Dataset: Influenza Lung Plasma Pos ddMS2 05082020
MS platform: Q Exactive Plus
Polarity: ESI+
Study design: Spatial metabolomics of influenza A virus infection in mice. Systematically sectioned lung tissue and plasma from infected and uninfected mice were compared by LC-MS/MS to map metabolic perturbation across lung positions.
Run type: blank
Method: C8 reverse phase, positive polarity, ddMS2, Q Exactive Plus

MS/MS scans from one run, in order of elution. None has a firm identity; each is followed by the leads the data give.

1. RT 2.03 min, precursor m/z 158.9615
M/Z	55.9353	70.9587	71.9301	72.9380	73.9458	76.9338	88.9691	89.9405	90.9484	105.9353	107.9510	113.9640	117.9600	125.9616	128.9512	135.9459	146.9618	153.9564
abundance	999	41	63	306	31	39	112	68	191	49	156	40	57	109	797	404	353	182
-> Likely inorganic or metal-containing ion.

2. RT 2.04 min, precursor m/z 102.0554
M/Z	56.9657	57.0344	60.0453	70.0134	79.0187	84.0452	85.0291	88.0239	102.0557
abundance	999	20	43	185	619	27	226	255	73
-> Best ion formula, uncertain: C4H8NO2+. Much of the strong signal is not assigned to this ion.

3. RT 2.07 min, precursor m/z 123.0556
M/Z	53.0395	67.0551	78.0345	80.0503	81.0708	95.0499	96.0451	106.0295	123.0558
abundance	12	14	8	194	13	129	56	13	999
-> [M+H]+ of C6H6N2O; a weak lead is Nicotinamide, NC(=O)c1cccnc1 or something close to it. Class: Pyridines and derivatives.
Possible structures for C6H6N2O [M+H]+ (probability): Nicotinamide, NC(=O)c1cccnc1: 48% | not listed: 52%
Peak formulas, by exact mass: 123.0558: C6H7N2O+ precursor | 106.0295: C6H4NO+ (loss of NH3) | 96.0451: C5H6NO+ (loss of HCN) | 80.0503: C5H6N+ (loss of HNCO) | 78.0345: C5H4N+ (loss of CH3NO) | 67.0551: C5H7+ (loss of CN2O) | 53.0395: C4H5+ (loss of C2H2N2O)

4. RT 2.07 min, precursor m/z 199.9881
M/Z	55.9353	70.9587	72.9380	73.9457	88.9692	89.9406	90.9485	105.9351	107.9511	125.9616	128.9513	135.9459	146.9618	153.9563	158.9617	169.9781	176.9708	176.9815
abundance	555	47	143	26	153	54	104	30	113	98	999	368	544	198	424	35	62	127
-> Likely inorganic or metal-containing ion.

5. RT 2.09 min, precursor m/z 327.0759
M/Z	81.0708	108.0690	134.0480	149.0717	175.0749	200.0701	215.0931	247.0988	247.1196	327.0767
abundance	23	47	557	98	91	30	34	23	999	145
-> Neutral losses: SO3 to 247.1196. Ranked ion formulas (unconfirmed): C12H15N4O5S+ (89% of fragment height). The first would be C12H14N4O5S as [M+H]+. Assuming C12H15N4O5S+: main product ions: 247.1196 C12H15N4O2+, 149.0717 C8H9N2O+.

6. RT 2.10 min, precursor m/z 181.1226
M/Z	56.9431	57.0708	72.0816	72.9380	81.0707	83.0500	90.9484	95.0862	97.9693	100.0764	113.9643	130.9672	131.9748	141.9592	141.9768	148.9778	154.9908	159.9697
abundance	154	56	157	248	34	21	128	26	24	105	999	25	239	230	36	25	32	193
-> Low-mass fragments fit 72.0816 C4H10N+, 57.0708 C4H9+.

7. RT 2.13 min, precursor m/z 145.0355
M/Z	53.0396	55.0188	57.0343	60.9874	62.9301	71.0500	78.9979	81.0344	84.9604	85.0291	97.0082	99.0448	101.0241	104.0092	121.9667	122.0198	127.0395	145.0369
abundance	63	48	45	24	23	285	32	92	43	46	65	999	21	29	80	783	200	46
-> No confident match or formula.

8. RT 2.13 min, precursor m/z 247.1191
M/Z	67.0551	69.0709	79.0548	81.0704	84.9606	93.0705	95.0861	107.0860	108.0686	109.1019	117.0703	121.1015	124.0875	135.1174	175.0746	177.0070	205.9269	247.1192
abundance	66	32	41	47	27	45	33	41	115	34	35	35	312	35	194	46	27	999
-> [M+H]+ of C12H14N4O2; best candidate, uncertain: 4-N-(2,6-dimethoxypyrimidin-4-yl)benzene-1,4-diamine, COc1cc(Nc2ccc(N)cc2)nc(OC)n1. A better scan would help confirm this.
Possible structures for C12H14N4O2 [M+H]+ (probability): 4-N-(2,6-dimethoxypyrimidin-4-yl)benzene-1,4-diamine, COc1cc(Nc2ccc(N)cc2)nc(OC)n1: 51% | not listed: 49%
Peak formulas, by exact mass: 247.1192: C12H15N4O2+ precursor | 175.0746: C9H9N3O+• | 135.1174: C10H15+ (loss of C2N4O2) | 124.0875: C6H10N3+ (loss of C6H5NO2) | 121.1015: C9H13+ (loss of C3H2N4O2) | 117.0703: C9H9+ (loss of C3H6N4O2) | 109.1019: C8H13+ (loss of C4H2N4O2) | 108.0686: C6H8N2+• | 107.0860: C8H11+ (loss of C4H4N4O2) | 95.0861: C7H11+ (loss of C5H4N4O2) | 93.0705: C7H9+ (loss of C5H6N4O2) | 81.0704: C6H9+ (loss of C6H6N4O2) | 79.0548: C6H7+ (loss of C6H8N4O2) | 69.0709: C5H9+ (loss of C7H6N4O2) | 67.0551: C5H7+ (loss of C7H8N4O2)

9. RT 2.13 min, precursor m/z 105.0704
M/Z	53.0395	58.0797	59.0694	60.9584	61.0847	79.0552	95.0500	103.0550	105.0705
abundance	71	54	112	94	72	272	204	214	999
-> The ion is C8H9+.

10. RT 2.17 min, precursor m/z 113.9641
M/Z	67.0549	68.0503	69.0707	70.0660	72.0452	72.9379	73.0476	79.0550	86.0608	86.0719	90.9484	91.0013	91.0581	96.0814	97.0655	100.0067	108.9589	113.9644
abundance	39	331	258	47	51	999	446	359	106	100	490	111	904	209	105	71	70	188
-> No annotation.

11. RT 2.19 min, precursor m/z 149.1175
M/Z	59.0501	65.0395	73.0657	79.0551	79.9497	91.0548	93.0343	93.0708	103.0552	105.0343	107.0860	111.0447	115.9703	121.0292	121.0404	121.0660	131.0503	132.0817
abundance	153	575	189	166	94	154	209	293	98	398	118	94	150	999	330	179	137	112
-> The ion is C7H17O3+. A better scan would help confirm this.

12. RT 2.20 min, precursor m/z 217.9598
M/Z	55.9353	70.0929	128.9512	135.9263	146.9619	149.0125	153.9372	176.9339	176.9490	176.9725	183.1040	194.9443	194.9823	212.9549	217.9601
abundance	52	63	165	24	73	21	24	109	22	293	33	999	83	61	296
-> Likely inorganic or metal-containing ion.

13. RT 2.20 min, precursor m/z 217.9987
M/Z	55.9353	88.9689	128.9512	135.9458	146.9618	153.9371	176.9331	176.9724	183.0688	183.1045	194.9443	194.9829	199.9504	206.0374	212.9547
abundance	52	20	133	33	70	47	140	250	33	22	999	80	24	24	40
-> Likely inorganic or metal-containing ion.

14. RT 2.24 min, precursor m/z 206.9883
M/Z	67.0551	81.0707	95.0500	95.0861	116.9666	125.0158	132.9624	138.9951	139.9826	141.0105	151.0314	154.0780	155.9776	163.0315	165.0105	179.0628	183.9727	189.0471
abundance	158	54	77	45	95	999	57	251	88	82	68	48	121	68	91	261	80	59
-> Probably not a sample metabolite as such: calcium adduct ion, CaC9H8OCl+.

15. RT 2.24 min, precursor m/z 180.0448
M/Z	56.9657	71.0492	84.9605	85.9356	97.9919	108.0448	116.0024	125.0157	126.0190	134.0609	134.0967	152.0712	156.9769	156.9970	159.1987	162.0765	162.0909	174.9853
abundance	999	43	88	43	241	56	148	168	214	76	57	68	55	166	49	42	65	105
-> Probably not a sample metabolite as such: calcium adduct ion, CaC6H10N3O+. A better scan would help confirm this.

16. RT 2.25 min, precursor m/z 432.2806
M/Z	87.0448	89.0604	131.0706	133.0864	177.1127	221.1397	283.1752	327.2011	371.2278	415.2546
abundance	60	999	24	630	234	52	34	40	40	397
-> [M+NH4]+ of C18H38O10, probably Nonaethylene glycol, OCCOCCOCCOCCOCCOCCOCCOCCOCCO. Class: Organooxygen compounds.
Possible structures for C18H38O10 [M+NH4]+ (probability): Nonaethylene glycol, OCCOCCOCCOCCOCCOCCOCCOCCOCCO: 88% | not listed: 12%
Peak formulas, by exact mass: 415.2546: C18H39O10+ (loss of NH3) | 221.1397: C10H21O5+ (*CCOCCOCCOCCOCCO) | 177.1127: C8H17O4+ (*CCOCCOCCOCCO) | 133.0864: C6H13O3+ (*CCOCCOCCO) | 89.0604: C4H9O2+ (*CCOCCO) | 87.0448: C4H7O2+

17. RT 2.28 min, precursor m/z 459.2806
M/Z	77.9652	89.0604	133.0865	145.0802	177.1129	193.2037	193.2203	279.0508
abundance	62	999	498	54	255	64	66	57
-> [M+H]+ of C20H42O11, probably decaethylene glycol, OCCOCCOCCOCCOCCOCCOCCOCCOCCOCCO. Class: Organooxygen compounds.
Possible structures for C20H42O11 [M+H]+ (probability): decaethylene glycol, OCCOCCOCCOCCOCCOCCOCCOCCOCCOCCO: 89% | not listed: 11%
Peak formulas, by exact mass: 177.1129: C8H17O4+ (*CCOCCOCCOCCO) | 133.0865: C6H13O3+ (*CCOCCOCCO) | 89.0604: C4H9O2+ (*CCOCCO)

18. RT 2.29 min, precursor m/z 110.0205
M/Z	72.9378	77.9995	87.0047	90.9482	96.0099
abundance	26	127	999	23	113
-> Probably not a sample metabolite as such: magnesium adduct ion, MgC2H4N3O+. A better scan would help confirm this.

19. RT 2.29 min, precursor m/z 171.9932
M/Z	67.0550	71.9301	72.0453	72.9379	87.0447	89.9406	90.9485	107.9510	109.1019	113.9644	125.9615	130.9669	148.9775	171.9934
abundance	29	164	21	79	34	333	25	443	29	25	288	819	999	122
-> Likely inorganic or metal-containing ion.

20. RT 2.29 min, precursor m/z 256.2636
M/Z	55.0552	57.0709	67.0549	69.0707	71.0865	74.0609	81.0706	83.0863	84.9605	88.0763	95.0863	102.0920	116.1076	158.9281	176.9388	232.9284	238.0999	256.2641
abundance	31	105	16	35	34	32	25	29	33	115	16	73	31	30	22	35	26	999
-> [M+H]+ of C16H33NO; a weak lead is Palmitamide, CCCCCCCCCCCCCCCC(N)=O or something close to it.
Possible structures for C16H33NO [M+H]+ (probability): Palmitamide, CCCCCCCCCCCCCCCC(N)=O: 34% | not listed: 66%
Peak formulas, by exact mass: 256.2641: C16H34NO+ precursor | 116.1076: C6H14NO+ (loss of C10H20) | 102.0920: C5H12NO+ (loss of C11H22) | 95.0863: C7H11+ (loss of C9H23NO) | 88.0763: C4H10NO+ (loss of C12H24) | 83.0863: C6H11+ (loss of C10H23NO) | 81.0706: C6H9+ (loss of C10H25NO) | 74.0609: C3H8NO+ (loss of C13H26) | 71.0865: C5H11+ (loss of C11H23NO) | 69.0707: C5H9+ (loss of C11H25NO) | 67.0549: C5H7+ (loss of C11H27NO) | 57.0709: C4H9+ (loss of C12H25NO) | 55.0552: C4H7+

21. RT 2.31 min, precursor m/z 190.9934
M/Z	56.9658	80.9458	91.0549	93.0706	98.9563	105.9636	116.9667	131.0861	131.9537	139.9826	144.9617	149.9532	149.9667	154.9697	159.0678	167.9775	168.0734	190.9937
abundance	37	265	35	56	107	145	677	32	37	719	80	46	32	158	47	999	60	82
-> Likely inorganic or metal-containing ion.

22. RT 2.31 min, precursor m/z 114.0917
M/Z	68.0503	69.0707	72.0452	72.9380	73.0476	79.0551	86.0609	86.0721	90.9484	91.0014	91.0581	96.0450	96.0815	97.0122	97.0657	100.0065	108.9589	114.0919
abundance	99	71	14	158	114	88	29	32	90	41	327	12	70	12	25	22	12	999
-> Likely formula C6H11NO ([M+H]+, ion C6H12NO+).

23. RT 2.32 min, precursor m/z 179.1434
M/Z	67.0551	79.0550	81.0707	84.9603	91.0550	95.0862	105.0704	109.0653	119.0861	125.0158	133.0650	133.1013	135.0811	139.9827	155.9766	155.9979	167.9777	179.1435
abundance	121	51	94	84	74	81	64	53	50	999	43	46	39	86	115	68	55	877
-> The ion is C12H19O+.

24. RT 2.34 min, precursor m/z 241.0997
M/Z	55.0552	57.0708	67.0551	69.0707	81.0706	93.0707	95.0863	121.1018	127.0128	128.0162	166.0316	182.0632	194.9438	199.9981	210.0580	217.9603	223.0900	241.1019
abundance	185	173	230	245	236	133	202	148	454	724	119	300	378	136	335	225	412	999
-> Probably not a sample metabolite as such: iron adduct ion, FeC10H21N2O+. A better scan would help confirm this.

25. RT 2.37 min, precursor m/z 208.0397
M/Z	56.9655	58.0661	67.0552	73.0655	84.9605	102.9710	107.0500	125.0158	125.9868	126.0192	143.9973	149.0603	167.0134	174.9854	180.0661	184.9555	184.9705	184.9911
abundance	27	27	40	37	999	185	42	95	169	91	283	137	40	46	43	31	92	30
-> Likely inorganic or metal-containing ion.
